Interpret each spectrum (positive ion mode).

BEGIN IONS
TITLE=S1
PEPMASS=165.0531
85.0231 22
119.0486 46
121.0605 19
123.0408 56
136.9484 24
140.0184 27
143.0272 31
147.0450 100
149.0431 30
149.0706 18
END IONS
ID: Best ion formula, uncertain: C9H9O3+. RT = 0.4 min

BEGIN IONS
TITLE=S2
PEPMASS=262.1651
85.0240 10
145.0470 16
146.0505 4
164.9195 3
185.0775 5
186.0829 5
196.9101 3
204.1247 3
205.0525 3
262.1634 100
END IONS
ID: Ion formula C12H24NO5+; adduct and structure open. A better scan would help confirm this. RT = 0.5 min

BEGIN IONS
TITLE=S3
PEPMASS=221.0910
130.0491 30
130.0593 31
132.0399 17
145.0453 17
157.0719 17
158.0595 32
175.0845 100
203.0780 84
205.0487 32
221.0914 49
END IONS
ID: Ion formula C11H13N2O3+; adduct and structure open. A better scan would help confirm this. RT = 0.5 min

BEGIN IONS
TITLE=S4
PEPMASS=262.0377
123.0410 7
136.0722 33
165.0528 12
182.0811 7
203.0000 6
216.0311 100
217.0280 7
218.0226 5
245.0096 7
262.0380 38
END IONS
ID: Likely tyrosine O-sulfate, NC(Cc1ccc(OS(=O)(=O)O)cc1)C(=O)O (C9H11NO6S, [M+H]+). Class: Carboxylic acids and derivatives. RT = 0.4 min.
Ranked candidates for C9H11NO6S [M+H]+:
  tyrosine O-sulfate, NC(Cc1ccc(OS(=O)(=O)O)cc1)C(=O)O, p=0.72
  N-sulfotyrosine, O=C(O)C(Cc1ccc(O)cc1)NS(=O)(=O)O, p=0.04
  none of these, p=0.24
Assigned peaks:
  m/z 165.0528 C9H9O3+ loss of H3NO3S
  m/z 182.0811 C9H12NO3+ (*Oc1ccc(CC(N)C(=O)O)cc1)
  m/z 203.0000 C7H7O5S+ loss of C2H5NO
  m/z 216.0311 C8H10NO4S+ loss of CH2O2
  m/z 245.0096 C9H9O6S+ loss of NH3
  m/z 262.0380 precursor

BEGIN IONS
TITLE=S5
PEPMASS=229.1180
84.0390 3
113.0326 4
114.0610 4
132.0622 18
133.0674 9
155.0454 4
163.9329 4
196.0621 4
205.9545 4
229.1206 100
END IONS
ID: By mass alone: 113.0326 C4H5N2O2+. Formula: undetermined. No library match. RT = 0.3 min

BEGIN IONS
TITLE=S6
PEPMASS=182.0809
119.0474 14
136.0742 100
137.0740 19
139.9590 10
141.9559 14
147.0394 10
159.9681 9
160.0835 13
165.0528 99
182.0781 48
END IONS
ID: [M+H]+ of C9H11NO3: Tyrosine, NC(Cc1ccc(O)cc1)C(=O)O. Class: Carboxylic acids and derivatives. A better scan would help confirm this. RT = 0.4 min.
Ranked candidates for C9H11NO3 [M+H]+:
  Tyrosine, NC(Cc1ccc(O)cc1)C(=O)O, p=0.91
  none of these, p=0.09
Assigned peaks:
  m/z 119.0474 C8H7O+ loss of CH5NO2
  m/z 136.0742 C8H10NO+ tyrosine immonium
  m/z 165.0528 C9H9O3+ loss of NH3

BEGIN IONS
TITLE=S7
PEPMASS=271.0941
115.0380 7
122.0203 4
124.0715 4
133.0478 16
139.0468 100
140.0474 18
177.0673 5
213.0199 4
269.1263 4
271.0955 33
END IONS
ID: C11H15N2O6+; most likely C11H14N2O6 as [M+H]+. No structure assigned. RT = 0.5 min.
Ranked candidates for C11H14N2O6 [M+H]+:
  1 Beta-ribofuranosylpyridin-4-one 3-carboxamide, NC(=O)c1cn(C2OC(CO)C(O)C2O)ccc1=O, p=0.12
  none of these, p=0.88
Assigned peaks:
  m/z 115.0380 C5H7O3+ loss of C6H8N2O3
  m/z 133.0478 C5H9O4+ loss of C6H6N2O2

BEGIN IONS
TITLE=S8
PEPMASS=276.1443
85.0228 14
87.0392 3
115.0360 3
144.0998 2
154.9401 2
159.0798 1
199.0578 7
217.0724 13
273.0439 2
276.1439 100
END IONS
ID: Best ion formula, uncertain: C12H22NO6+. RT = 0.5 min

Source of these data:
Source: Homo sapiens
Mass spectrometer: maXis
Study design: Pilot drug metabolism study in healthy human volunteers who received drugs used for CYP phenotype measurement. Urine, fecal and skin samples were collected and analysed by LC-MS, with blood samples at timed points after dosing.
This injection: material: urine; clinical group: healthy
Data set: DrugMetabolism
Keywords: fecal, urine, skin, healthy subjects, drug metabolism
